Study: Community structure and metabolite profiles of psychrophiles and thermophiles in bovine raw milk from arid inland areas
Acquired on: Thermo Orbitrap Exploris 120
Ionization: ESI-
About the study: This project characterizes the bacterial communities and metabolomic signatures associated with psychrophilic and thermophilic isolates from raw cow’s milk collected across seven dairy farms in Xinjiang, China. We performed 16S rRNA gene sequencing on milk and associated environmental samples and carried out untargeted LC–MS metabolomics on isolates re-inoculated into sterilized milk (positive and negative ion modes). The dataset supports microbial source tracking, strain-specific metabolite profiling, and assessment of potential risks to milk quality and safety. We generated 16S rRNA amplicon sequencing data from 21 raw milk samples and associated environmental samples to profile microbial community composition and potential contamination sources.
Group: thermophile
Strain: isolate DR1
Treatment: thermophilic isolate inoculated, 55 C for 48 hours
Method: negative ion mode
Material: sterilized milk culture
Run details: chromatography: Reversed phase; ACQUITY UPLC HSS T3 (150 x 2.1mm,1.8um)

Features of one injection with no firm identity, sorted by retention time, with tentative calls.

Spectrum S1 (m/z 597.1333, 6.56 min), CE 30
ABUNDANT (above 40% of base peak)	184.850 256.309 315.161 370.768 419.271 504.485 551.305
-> Ion formula probably C34H26ClO8-. Another ion of the same compound would help confirm this. Some main peaks are unassigned, so the spectrum may be mixed.

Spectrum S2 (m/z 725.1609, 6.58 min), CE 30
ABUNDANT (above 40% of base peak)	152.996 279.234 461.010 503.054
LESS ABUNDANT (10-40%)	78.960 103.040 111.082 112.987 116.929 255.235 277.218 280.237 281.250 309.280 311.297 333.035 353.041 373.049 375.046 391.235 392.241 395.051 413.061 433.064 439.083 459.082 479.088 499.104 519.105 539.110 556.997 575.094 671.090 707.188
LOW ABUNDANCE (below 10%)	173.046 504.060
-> Ion formula probably C31H33O20-. A better scan would help confirm this.

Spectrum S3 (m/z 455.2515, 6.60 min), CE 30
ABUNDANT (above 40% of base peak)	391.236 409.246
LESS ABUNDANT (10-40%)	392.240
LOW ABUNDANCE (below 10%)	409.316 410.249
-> Mass differences fit CH2O2 to 409.246, CH2O2 + H2O to 391.236. Formula: undetermined. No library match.

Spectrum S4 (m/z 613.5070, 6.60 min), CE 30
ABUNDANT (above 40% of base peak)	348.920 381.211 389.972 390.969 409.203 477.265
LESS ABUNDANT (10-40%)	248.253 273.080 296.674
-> Ion formula probably C36H69O7-. A better scan would help confirm this. Some main peaks are unassigned, so the spectrum may be mixed.

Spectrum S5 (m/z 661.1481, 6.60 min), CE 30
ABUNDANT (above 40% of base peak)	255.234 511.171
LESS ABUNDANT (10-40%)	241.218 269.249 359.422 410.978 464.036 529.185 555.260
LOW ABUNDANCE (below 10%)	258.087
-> Ranked ion formulas (unconfirmed): C27H35O15P2- 0.80. If C27H35O15P2-: assigned ions: 529.185 C24H34O11P-, 410.978 C15H8O12P-, 241.218 C15H29O2-. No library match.

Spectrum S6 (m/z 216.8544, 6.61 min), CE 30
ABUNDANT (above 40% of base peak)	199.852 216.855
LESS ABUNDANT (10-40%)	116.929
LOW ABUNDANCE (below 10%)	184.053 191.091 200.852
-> Reads as inorganic or metal-containing ion.

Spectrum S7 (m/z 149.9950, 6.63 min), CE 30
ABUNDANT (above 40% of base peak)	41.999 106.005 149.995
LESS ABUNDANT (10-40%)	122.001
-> Ion C5N3O3-, likely [M-H]- of C5HN3O3; structure open.

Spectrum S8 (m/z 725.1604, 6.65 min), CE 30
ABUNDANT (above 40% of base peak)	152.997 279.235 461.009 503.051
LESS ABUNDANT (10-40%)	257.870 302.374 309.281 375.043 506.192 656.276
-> Ion formula probably C31H33O20-. A better scan would help confirm this.

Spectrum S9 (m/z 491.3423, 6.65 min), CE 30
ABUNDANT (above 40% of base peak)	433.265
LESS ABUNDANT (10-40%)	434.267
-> Ranked ion formulas (unconfirmed): C27H47N4O2S- 0.39. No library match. The spectrum may be mixed.

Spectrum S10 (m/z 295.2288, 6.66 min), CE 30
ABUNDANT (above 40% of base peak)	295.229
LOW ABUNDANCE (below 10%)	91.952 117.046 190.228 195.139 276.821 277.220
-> Composition C18H31O3-; not identified further.

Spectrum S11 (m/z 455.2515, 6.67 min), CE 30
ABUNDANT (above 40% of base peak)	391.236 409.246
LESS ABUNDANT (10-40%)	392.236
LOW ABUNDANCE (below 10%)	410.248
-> Mass differences fit CH2O2 to 409.246, CH2O2 + H2O to 391.236. Ranked ion formulas (unconfirmed): C23H40N2O3PS- 0.14. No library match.

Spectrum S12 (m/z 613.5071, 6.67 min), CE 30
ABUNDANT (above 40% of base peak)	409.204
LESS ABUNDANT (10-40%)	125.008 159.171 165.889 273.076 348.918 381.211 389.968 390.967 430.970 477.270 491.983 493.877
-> Ion formula probably C36H69O7-. A better scan would help confirm this.

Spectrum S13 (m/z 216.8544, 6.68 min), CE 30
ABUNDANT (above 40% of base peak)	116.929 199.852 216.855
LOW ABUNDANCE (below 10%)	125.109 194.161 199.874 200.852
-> Reads as inorganic or metal-containing ion.

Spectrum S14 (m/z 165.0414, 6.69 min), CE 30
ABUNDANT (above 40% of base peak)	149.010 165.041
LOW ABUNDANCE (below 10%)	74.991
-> Ranked ion formulas (unconfirmed): C6H13OS2- 0.61. If right, neutral C6H14OS2, [M-H]-. If C6H13OS2-: fragments: 149.010 C5H9OS2-, 74.991 C2H3OS-. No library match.

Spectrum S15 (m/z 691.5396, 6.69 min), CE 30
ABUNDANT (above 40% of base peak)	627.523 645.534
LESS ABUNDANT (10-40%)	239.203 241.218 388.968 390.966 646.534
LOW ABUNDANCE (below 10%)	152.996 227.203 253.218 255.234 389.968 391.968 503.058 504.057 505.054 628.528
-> Reads as inorganic or metal-containing ion.

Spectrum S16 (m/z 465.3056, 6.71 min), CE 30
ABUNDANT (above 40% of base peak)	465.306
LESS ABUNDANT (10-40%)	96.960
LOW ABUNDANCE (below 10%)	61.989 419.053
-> [M-H]- of C27H46O4S; a weak lead is cholesterol sulfate, CC(C)CCCC(C)C1CCC2C3CC=C4CC(OS(=O)(=O)O)CCC4(C)C3CCC12C or something close to it. Likely class: Steroids and steroid derivatives.
Fragment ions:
  96.960 HO4S-
  465.306 C27H45O4S- (precursor)
Candidates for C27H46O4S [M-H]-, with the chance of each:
  cholesterol sulfate, CC(C)CCCC(C)C1CCC2C3CC=C4CC(OS(=O)(=O)O)CCC4(C)C3CCC12C 0.40
  CC(C)CCCC(C)C1CCC2C3CC=C4C(OS(=O)(=O)O)CCCC4(C)C3CCC12C 0.11
  CC(CCC(C)(C)C)C1CCC2C3CC=C4CC(OS(=O)(=O)O)CCC4(C)C3CCC12C 0.07
  CC(C)CCCC(C)C1CC2C3CC=C4CC(OS(=O)(=O)O)CCC4(C)C3CCC2(C)C1 0.06
  CC(C)CCCC(C)C1CCC2C3CC=C4CCCC(OS(=O)(=O)O)C4(C)C3CCC12C 0.05
  something else 0.31
